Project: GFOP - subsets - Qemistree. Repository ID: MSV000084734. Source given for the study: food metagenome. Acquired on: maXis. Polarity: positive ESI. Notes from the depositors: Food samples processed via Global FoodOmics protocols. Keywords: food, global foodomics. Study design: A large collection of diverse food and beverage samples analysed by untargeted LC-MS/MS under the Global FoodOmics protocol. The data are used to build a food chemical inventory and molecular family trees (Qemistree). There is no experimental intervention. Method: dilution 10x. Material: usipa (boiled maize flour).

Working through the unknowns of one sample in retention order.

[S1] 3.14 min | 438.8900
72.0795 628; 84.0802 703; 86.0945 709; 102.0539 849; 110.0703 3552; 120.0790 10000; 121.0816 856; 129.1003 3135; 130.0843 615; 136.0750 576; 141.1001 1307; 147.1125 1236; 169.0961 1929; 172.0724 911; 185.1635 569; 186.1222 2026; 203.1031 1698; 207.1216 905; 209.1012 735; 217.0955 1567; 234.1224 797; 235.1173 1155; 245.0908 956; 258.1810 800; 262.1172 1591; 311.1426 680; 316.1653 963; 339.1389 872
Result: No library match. No formula scored well. By mass alone: 136.0750 C8H10NO+, 120.0790 C8H10N+, 102.0539 C4H8NO2+, 86.0945 C5H12N+, 84.0802 C5H10N+, 72.0795 C4H10N+. Possible markers: 120.0790 (phenylalanine immonium).

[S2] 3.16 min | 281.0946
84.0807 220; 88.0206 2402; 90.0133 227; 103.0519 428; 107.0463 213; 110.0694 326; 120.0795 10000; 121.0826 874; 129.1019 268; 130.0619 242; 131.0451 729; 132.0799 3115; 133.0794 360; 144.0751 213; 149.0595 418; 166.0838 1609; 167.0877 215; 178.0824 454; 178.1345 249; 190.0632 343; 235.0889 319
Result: Likely 3-phenyl-2-(1,3-thiazolidine-4-carbonylamino)propanoic acid, O=C(O)C(Cc1ccccc1)NC(=O)C1CSCN1 or a close isomer (C13H16N2O3S, [M+H]+). Likely class: Carboxylic acids and derivatives.
Structure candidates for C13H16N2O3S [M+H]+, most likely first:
  72% 3-phenyl-2-(1,3-thiazolidine-4-carbonylamino)propanoic acid, O=C(O)C(Cc1ccccc1)NC(=O)C1CSCN1
  28% not listed
Fragment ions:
  166.0838 C9H12NO2+
  132.0799 C9H10N+
  120.0795 C8H10N+
  88.0206 C3H6NS+

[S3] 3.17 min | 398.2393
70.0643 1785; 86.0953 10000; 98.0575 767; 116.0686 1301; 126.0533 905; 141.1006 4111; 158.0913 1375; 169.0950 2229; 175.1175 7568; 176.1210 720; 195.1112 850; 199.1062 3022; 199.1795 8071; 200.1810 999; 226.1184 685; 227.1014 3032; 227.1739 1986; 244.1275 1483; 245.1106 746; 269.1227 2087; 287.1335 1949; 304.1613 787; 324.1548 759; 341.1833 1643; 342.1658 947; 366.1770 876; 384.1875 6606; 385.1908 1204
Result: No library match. No formula scored well. By mass alone: 116.0686 C5H10NO2+, 86.0953 C5H12N+, 70.0643 C4H8N+. Possible markers: 86.0953 (leucine or isoleucine immonium), 70.0643 (proline immonium).

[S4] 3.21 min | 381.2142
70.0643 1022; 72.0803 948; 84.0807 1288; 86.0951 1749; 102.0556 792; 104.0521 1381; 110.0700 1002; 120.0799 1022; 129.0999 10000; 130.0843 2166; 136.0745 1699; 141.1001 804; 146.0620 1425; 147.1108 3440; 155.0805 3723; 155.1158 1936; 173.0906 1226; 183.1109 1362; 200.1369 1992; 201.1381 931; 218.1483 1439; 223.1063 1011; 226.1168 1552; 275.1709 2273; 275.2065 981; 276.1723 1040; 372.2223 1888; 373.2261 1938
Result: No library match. No formula scored well. By mass alone: 147.1108 C6H15N2O2+, 120.0799 C8H10N+, 86.0951 C5H12N+, 84.0807 C5H10N+, 72.0803 C4H10N+, 70.0643 C4H8N+. Possible markers: 86.0951 (leucine or isoleucine immonium).

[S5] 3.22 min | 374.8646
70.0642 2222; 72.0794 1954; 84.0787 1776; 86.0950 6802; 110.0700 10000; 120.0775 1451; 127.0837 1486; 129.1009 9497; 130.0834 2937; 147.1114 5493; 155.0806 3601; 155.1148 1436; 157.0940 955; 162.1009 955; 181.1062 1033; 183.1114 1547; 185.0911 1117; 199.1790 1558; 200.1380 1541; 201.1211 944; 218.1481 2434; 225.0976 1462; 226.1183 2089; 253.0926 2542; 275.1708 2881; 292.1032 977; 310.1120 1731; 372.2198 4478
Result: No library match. No formula scored well. By mass alone: 86.0950 C5H12N+, 72.0794 C4H10N+, 70.0642 C4H8N+. Possible markers: 86.0950 (leucine or isoleucine immonium), 70.0642 (proline immonium).

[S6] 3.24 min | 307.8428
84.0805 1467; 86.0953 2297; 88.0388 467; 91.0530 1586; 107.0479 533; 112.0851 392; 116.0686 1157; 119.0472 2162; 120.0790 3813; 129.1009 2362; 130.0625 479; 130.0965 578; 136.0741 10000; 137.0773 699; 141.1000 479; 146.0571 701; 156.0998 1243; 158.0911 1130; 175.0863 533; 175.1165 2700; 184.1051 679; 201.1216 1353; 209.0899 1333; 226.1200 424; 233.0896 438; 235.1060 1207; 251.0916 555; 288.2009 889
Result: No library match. No formula scored well. By mass alone: 91.0530 C7H7+, 86.0953 C5H12N+, 84.0805 C5H10N+. Possible markers: 91.0530 (benzyl or tropylium), 86.0953 (leucine or isoleucine immonium).

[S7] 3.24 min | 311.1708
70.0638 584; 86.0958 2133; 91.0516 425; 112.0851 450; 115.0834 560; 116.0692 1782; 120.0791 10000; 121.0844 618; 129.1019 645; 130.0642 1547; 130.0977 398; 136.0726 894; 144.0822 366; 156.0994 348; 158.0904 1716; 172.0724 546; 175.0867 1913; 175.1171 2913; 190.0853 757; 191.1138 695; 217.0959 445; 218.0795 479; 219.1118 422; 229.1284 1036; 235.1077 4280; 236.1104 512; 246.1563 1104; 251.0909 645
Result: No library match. No formula scored well. By mass alone: 158.0904 C6H12N3O2+, 130.0642 C9H8N+, 129.1019 C6H13N2O+, 120.0791 C8H10N+, 116.0692 C5H10NO2+, 86.0958 C5H12N+, 70.0638 C4H8N+. Possible markers: 130.0642 (indole methylene), 120.0791 (phenylalanine immonium), 86.0958 (leucine or isoleucine immonium).

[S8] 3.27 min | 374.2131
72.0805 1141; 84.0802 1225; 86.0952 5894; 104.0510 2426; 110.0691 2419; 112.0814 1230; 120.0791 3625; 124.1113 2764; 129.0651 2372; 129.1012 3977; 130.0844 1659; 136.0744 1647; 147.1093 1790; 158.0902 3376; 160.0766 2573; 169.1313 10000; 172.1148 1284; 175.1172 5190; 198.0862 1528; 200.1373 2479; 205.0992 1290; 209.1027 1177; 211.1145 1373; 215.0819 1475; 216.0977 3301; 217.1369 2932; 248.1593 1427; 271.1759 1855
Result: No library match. No formula scored well. By mass alone: 158.0902 C6H12N3O2+, 124.1113 C8H14N+, 120.0791 C8H10N+, 86.0952 C5H12N+, 84.0802 C5H10N+, 72.0805 C4H10N+. Possible markers: 120.0791 (phenylalanine immonium), 86.0952 (leucine or isoleucine immonium).

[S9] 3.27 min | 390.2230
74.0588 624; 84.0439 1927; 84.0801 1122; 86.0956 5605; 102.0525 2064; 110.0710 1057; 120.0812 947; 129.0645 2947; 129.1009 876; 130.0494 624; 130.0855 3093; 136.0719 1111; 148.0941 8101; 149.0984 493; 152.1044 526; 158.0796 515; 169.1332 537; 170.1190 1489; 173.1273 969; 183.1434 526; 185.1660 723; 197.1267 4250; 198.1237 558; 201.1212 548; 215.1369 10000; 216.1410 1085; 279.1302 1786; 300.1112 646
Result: Tentative composition C17H32N3O7+.
Fragment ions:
  279.1302 C14H19N2O4+
  215.1369 C10H19N2O3+
  201.1212 C9H17N2O3+
  197.1267 C10H17N2O2+
  173.1273 C8H17N2O2+
  158.0796 C7H12NO3+
  130.0855 C6H12NO2+
  130.0494 C5H8NO3+
  129.1009 C6H13N2O+
  129.0645 C5H9N2O2+
  110.0710 C5H8N3+
  86.0956 C5H12N+
  84.0801 C5H10N+
  84.0439 C4H6NO+
  74.0588 C3H8NO+

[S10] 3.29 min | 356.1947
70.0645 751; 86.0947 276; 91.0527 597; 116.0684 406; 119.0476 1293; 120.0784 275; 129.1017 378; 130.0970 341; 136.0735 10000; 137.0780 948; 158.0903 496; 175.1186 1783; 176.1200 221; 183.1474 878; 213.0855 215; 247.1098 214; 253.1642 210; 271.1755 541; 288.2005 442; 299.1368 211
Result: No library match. No formula scored well. By mass alone: 91.0527 C7H7+, 70.0645 C4H8N+.

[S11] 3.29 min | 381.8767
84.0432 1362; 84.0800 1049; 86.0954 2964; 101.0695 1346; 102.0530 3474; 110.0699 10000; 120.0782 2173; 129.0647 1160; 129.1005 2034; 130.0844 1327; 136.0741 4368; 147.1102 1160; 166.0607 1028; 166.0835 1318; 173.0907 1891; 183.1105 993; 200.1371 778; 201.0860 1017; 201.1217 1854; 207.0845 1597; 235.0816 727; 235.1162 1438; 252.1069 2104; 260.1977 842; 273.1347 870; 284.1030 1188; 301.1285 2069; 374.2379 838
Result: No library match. No formula scored well. By mass alone: 110.0699 C5H8N3+, 102.0530 C4H8NO2+, 101.0695 C4H9N2O+, 86.0954 C5H12N+, 84.0800 C5H10N+, 84.0432 C4H6NO+. Possible markers: 110.0699 (histidine immonium), 86.0954 (leucine or isoleucine immonium).

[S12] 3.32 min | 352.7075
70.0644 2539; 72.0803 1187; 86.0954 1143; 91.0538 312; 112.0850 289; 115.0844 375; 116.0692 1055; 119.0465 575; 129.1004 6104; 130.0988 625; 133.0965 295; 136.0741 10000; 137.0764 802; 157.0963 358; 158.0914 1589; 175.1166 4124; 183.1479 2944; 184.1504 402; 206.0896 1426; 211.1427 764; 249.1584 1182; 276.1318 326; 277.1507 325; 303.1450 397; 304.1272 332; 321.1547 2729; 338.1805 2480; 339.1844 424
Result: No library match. No formula scored well. By mass alone: 116.0692 C5H10NO2+, 86.0954 C5H12N+, 72.0803 C4H10N+, 70.0644 C4H8N+. Possible markers: 70.0644 (proline immonium).

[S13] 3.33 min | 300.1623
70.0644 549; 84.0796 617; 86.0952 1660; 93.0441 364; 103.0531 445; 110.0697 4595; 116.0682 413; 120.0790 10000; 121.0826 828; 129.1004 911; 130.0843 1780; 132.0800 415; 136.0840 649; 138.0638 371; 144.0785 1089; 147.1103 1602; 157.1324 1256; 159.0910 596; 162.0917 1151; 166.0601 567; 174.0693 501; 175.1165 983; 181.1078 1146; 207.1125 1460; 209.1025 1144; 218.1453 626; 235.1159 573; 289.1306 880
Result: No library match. No formula scored well. By mass alone: 147.1103 C6H15N2O2+, 120.0790 C8H10N+, 86.0952 C5H12N+, 84.0796 C5H10N+, 70.0644 C4H8N+. Possible markers: 120.0790 (phenylalanine immonium), 86.0952 (leucine or isoleucine immonium).

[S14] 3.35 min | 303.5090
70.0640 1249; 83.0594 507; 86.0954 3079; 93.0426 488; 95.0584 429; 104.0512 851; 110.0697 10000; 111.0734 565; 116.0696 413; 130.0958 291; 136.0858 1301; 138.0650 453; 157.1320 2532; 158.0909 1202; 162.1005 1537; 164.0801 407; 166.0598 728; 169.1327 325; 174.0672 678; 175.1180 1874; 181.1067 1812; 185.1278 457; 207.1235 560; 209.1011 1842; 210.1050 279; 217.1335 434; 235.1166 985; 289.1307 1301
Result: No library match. No formula scored well. By mass alone: 86.0954 C5H12N+, 83.0594 C4H7N2+, 70.0640 C4H8N+. Possible markers: 86.0954 (leucine or isoleucine immonium).

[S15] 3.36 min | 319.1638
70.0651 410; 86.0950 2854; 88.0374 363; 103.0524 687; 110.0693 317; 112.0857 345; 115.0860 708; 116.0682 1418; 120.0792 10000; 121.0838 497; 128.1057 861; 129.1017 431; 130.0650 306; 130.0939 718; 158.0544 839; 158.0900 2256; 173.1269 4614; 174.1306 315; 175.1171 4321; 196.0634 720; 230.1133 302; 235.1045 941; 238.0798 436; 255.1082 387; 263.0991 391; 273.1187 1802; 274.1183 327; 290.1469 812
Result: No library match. No formula scored well. Precursor loses C2H6O to 273.1187. By mass alone: 120.0792 C8H10N+, 115.0860 C5H11N2O+, 86.0950 C5H12N+. Possible markers: 120.0792 (phenylalanine immonium), 86.0950 (leucine or isoleucine immonium).

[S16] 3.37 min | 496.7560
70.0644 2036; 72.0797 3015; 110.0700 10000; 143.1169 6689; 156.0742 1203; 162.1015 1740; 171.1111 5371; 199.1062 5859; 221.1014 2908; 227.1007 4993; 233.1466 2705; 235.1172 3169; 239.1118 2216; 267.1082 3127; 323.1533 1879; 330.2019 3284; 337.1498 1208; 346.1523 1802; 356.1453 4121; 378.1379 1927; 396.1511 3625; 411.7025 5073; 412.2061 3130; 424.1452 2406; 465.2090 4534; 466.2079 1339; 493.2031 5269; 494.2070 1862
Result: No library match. No formula scored well. By mass alone: 143.1169 C7H15N2O+, 72.0797 C4H10N+, 70.0644 C4H8N+. Possible markers: 70.0644 (proline immonium).

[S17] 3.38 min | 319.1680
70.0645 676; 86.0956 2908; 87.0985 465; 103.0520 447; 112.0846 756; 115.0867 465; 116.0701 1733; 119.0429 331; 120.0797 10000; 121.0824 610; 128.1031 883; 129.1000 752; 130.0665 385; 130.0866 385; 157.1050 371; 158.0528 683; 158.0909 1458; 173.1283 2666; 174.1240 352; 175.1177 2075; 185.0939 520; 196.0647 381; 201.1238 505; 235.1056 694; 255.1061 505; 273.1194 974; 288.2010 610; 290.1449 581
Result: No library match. No formula scored well. By mass alone: 120.0797 C8H10N+, 116.0701 C5H10NO2+, 86.0956 C5H12N+, 70.0645 C4H8N+. Possible markers: 120.0797 (phenylalanine immonium), 86.0956 (leucine or isoleucine immonium).

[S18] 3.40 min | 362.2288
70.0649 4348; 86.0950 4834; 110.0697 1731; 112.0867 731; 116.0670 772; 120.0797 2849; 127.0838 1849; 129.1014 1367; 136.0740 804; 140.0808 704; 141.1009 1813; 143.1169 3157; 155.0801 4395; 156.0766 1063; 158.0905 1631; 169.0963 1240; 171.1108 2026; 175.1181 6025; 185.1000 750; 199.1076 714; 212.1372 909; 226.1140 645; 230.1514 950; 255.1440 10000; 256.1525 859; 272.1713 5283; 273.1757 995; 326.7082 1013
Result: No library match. Tentative formulas, best first: C16H32N3O6+, score 0.19. By mass alone: 158.0905 C6H12N3O2+, 143.1169 C7H15N2O+, 129.1014 C6H13N2O+, 120.0797 C8H10N+, 110.0697 C5H8N3+, 86.0950 C5H12N+, 70.0649 C4H8N+. Possible markers: 120.0797 (phenylalanine immonium), 110.0697 (histidine immonium), 86.0950 (leucine or isoleucine immonium).

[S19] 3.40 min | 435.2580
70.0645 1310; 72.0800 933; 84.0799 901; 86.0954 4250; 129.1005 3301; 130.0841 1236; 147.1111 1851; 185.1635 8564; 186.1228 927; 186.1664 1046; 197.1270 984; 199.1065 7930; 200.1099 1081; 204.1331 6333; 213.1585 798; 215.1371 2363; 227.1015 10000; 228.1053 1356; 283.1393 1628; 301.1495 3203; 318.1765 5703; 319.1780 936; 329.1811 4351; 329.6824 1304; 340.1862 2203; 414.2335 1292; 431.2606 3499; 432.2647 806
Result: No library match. No formula scored well. By mass alone: 147.1111 C6H15N2O2+, 86.0954 C5H12N+, 84.0799 C5H10N+, 72.0800 C4H10N+, 70.0645 C4H8N+. Possible markers: 86.0954 (leucine or isoleucine immonium).
